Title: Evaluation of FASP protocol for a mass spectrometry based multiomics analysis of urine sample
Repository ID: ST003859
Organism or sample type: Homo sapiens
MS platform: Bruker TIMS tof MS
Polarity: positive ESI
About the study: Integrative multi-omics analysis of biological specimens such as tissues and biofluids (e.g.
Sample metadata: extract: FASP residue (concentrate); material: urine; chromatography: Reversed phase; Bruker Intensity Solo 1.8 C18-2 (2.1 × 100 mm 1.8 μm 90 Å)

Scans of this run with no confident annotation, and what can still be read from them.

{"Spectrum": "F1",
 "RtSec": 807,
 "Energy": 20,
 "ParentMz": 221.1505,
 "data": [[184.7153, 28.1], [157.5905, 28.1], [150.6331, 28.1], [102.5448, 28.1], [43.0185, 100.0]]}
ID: Ion formula probably C12H22NaO2+. A better scan would help confirm this. Much of the strong signal is not assigned to this ion.

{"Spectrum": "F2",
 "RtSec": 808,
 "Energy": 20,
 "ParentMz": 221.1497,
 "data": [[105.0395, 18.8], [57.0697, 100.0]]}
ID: Ion formula probably C12H22NaO2+. A better scan would help confirm this. Confidence 0.74.

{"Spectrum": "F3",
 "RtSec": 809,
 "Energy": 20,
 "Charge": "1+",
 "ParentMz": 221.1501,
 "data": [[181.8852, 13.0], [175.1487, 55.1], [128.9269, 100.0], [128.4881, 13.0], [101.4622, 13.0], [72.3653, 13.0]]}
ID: Ion formula probably C12H22NaO2+. A better scan would help confirm this. Much of the strong signal is not assigned to this ion.

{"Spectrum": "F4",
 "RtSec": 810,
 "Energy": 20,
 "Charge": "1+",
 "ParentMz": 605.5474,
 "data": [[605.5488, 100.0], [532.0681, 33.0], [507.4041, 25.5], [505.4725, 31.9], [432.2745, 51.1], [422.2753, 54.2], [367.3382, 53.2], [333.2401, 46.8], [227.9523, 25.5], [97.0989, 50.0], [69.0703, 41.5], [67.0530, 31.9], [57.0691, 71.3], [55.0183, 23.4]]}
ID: Peaks explained: 69.0703 C5H9+, 67.0530 C5H7+, 57.0691 C4H9+, 55.0183 C3H3O+. C39H73O4+; most likely C39H74O5 as [M+H-H2O]+. No structure assigned.

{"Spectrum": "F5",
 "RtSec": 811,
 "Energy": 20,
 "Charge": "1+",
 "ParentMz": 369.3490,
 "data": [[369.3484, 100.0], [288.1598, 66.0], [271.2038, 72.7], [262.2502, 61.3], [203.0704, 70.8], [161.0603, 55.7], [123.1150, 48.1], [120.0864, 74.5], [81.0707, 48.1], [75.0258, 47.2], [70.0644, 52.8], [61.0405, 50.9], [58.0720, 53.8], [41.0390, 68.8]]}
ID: Fragments with one fitting formula: 70.0644 C4H8N+, 41.0390 C3H5+. Often a marker: 70.0644 (proline immonium); isomers are possible.

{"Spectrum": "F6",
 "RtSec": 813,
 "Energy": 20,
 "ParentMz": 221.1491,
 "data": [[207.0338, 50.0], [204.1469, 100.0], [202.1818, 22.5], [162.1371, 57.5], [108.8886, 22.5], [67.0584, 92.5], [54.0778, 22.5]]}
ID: Ion formula probably C12H22NaO2+. A better scan would help confirm this. Much of the strong signal is not assigned to this ion.

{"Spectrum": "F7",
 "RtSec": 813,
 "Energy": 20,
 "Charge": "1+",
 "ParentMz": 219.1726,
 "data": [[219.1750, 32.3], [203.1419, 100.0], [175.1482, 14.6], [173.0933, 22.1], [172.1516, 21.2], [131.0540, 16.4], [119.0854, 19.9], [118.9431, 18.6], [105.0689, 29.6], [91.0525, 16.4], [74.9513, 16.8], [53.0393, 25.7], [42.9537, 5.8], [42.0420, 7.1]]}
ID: Peaks explained: 203.1419 C14H19O+, 175.1482 C13H19+, 119.0854 C9H11+, 105.0689 C8H9+, 53.0393 C4H5+. Ion formula probably C15H23O+. Confidence 0.50.

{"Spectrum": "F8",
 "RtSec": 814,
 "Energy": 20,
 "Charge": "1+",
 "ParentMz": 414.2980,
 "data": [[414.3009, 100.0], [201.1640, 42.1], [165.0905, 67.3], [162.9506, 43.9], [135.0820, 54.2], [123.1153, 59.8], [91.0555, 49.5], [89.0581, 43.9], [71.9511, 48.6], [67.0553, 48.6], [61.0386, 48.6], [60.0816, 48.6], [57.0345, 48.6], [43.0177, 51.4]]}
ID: Ion formula probably C26H40NO3+. A better scan would help confirm this.

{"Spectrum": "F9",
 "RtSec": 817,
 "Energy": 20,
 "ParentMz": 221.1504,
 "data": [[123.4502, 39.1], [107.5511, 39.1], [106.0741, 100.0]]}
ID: Ion formula probably C12H22NaO2+. A better scan would help confirm this. Confidence 0.74.

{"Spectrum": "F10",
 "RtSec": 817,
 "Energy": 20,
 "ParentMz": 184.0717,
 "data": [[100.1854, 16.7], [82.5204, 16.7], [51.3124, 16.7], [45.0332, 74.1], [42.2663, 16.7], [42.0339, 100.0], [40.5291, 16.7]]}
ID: The ion is C5H15NO4P+. Possibly formed in the source. Confidence 0.93.

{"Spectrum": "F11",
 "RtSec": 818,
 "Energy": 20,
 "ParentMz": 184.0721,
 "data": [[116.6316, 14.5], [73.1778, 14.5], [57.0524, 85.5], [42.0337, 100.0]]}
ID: The ion is C5H15NO4P+. Possibly formed in the source. Much of the strong signal is not assigned to this ion.

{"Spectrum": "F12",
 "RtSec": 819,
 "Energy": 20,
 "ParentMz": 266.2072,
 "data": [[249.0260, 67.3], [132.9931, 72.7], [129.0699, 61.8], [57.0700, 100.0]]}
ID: The ion is C14H29NNaO2+. This ion alone may not settle the call.

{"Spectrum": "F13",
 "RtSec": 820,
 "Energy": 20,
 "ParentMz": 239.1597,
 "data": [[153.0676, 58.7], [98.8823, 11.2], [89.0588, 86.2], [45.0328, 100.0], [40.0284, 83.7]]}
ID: Fragments with one fitting formula: 89.0588 C4H9O2+, 45.0328 C2H5O+. Often a marker: 89.0588 (polyethylene glycol unit); isomers are possible.

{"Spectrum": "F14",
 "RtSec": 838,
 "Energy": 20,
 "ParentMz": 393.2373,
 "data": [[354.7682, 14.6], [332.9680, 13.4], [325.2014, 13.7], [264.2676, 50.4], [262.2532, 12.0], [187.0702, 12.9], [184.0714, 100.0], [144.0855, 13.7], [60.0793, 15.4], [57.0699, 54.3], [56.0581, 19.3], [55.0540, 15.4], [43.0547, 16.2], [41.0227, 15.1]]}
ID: Fragments with one fitting formula: 57.0699 C4H9+, 55.0540 C4H7+, 43.0547 C3H7+.

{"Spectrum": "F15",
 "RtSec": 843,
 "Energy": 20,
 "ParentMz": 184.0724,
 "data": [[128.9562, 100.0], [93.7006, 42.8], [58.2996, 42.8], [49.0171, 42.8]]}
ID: Ion formula probably C5H15NO4P+. A better scan would help confirm this. Much of the strong signal is not assigned to this ion.

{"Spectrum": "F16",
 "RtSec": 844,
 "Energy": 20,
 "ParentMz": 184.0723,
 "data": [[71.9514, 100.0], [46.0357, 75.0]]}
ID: Ion formula probably C5H15NO4P+. A better scan would help confirm this. Much of the strong signal is not assigned to this ion.

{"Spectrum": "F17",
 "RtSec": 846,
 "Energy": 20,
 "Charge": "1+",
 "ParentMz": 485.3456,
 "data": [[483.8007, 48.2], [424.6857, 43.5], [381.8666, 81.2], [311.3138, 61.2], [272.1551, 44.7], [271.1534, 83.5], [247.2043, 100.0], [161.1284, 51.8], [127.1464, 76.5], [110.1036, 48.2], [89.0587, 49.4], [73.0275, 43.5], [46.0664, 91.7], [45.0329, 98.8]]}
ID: Fragments with one fitting formula: 161.1284 C7H17N2O2+, 89.0587 C4H9O2+, 45.0329 C2H5O+. Often a marker: 89.0587 (polyethylene glycol unit); isomers are possible.

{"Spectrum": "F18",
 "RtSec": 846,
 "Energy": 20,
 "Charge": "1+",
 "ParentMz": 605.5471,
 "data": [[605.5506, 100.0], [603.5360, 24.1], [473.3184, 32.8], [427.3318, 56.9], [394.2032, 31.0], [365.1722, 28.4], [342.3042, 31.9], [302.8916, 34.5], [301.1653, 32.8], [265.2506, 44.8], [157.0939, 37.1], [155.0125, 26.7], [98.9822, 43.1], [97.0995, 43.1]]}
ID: The ion is C39H73O4+. A better scan would help confirm this. Much of the strong signal is not assigned to this ion.

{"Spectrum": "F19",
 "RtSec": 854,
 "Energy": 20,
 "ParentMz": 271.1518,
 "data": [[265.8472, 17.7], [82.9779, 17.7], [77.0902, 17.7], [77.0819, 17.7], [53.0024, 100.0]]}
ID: Ranked ion formulas (unconfirmed): C8H24N4O4P+, score 0.30; C14H23O5+, score 0.11.

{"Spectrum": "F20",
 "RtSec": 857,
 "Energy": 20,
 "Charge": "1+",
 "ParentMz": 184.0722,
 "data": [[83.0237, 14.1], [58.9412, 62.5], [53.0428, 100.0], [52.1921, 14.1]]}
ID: Ion formula probably C5H15NO4P+. A better scan would help confirm this. Much of the strong signal is not assigned to this ion.

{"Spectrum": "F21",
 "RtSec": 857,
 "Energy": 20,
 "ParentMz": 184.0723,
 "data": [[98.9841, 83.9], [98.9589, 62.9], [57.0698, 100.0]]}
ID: Fragment formulas: 98.9841 H4O4P+, 57.0698 C4H9+. The ion is C5H15NO4P+. Possibly formed in the source. Confidence 1.00.

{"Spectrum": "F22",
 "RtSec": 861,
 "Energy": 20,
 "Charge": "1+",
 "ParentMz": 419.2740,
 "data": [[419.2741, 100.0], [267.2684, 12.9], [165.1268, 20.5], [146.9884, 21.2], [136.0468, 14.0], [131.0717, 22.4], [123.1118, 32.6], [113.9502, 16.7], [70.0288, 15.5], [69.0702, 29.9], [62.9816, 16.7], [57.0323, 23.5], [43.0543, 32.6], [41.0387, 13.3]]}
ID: Fragments with one fitting formula: 165.1268 C11H17O+, 69.0702 C5H9+, 43.0543 C3H7+. The spectrum may be mixed.

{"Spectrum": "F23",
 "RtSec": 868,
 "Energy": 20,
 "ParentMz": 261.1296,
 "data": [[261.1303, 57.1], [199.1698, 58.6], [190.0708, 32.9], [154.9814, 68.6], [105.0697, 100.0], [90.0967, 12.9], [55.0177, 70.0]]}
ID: Fragments with one fitting formula: 105.0697 C8H9+, 55.0177 C3H3O+.

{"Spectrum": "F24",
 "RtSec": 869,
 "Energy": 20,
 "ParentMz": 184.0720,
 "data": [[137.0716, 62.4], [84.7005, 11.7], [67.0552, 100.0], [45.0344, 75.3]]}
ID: The ion is C5H15NO4P+. Possibly formed in the source.

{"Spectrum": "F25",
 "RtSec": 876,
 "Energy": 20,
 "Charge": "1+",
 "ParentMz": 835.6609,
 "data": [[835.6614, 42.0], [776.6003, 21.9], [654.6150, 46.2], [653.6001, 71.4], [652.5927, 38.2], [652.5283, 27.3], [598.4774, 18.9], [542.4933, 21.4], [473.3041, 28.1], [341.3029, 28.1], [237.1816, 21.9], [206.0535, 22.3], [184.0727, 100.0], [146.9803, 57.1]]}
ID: Ion formula probably C47H93N2NaO6P+. A better scan would help confirm this. Confidence 0.72.

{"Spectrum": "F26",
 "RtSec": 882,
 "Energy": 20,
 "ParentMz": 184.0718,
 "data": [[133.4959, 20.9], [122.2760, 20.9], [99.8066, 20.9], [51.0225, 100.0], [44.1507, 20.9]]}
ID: The ion is C5H15NO4P+. Possibly formed in the source. Confidence 0.98.

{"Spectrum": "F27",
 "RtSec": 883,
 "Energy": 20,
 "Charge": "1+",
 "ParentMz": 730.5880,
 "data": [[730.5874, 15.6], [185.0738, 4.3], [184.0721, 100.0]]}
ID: A weak lead: SM 36:2;O2, C41H81N2O6P, [M+H]+. The selected precursor is its M+1 isotope peak. Confidence 0.59.

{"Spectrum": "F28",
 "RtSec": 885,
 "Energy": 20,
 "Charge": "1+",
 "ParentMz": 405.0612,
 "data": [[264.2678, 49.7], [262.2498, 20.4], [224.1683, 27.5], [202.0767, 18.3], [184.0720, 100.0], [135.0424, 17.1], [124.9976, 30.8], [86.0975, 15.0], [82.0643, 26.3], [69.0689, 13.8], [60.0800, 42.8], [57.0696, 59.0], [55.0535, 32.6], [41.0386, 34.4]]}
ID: Fragments with one fitting formula: 60.0800 C3H10N+, 57.0696 C4H9+, 41.0386 C3H5+.

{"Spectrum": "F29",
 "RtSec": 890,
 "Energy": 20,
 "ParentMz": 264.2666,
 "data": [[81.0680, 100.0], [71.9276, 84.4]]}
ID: Ion formula probably C18H34N+. Possibly formed in the source. Much of the strong signal is not assigned to this ion.
